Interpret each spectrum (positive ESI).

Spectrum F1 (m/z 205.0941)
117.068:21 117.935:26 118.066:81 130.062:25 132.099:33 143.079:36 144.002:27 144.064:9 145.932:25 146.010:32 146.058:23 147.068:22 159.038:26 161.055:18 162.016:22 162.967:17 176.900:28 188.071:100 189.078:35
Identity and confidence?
Tentative composition C6H13N4O4+. A better scan would help confirm this. Much of the strong signal is not assigned to this ion. RT = 0.8 min

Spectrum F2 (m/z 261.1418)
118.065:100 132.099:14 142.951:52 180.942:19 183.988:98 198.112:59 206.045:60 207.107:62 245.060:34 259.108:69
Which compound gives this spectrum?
Tentative composition C11H21N2O5+. A better scan would help confirm this. RT = 1.4 min

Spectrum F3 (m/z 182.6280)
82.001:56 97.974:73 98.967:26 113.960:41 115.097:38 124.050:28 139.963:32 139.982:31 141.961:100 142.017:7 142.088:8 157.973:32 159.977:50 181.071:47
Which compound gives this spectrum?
Reads as inorganic or metal-containing ion. (p = 0.65). RT = 1.5 min

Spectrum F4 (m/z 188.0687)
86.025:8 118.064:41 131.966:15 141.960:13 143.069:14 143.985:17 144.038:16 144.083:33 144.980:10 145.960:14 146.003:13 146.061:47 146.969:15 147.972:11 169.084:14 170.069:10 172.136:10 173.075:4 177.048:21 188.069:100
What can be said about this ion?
Ion formula C11H10NO2+; adduct and structure open. A better scan would help confirm this. Much of the strong signal is not assigned to this ion. RT = 1.6 min

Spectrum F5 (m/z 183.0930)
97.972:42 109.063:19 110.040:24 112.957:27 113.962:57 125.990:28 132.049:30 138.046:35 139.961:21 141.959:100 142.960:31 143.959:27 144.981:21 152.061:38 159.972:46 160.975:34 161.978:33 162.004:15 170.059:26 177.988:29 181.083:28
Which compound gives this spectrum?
Reads as inorganic or metal-containing ion. A better scan would help confirm this. (p = 0.72). RT = 1.8 min

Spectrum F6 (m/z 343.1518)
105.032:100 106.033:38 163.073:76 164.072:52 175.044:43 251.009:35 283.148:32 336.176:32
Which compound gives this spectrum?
Likely Di(propylene glycol) dibenzoate, CC(COCC(C)OC(=O)c1ccccc1)OC(=O)c1ccccc1 (C20H22O5, [M+H]+). Much of the strong signal is not assigned to this ion. RT = 2.2 min

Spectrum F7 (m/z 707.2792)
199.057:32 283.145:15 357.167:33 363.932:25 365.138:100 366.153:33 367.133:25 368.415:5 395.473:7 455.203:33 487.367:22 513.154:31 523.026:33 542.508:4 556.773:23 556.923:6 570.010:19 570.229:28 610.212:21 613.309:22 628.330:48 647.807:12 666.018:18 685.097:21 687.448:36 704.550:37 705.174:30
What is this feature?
[2M+Na]+ of C20H22O5; a weak lead is Di(propylene glycol) dibenzoate, CC(COCC(C)OC(=O)c1ccccc1)OC(=O)c1ccccc1 or something close to it. This ion alone may not settle the call. (p = 0.56). RT = 2.5 min.
Peak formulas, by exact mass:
199.057: C7H12NaO5+

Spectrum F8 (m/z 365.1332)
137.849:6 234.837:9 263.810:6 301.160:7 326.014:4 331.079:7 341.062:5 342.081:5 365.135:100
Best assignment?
Tentative composition C20H22NaO5+. This ion alone may not settle the call. RT = 2.6 min

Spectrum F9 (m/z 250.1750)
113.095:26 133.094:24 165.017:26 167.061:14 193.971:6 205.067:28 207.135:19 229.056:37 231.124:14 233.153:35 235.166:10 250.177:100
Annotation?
Tentative composition C13H25NNaO2+. This ion alone may not settle the call. RT = 4.8 min

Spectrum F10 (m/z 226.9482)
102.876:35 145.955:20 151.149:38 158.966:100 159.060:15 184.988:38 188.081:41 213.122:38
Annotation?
Reads as inorganic or metal-containing ion. A better scan would help confirm this. (p = 0.77). RT = 9.7 min

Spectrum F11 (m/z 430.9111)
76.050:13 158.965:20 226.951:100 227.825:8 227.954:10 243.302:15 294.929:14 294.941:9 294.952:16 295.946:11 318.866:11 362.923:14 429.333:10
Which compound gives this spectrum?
Reads as inorganic or metal-containing ion. (p = 0.65). RT = 9.8 min

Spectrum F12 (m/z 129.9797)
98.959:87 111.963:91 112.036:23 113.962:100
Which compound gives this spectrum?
Reads as inorganic or metal-containing ion. (p = 0.65). RT = 10.0 min

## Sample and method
Species: Homo sapiens
Mass spectrometer: maXis
Run details: clinical group: healthy; extract: ethanol-water (1:1); method: electrospray ionization (positive), C18 reverse phase, maXis Impact; material: skin swab
Study: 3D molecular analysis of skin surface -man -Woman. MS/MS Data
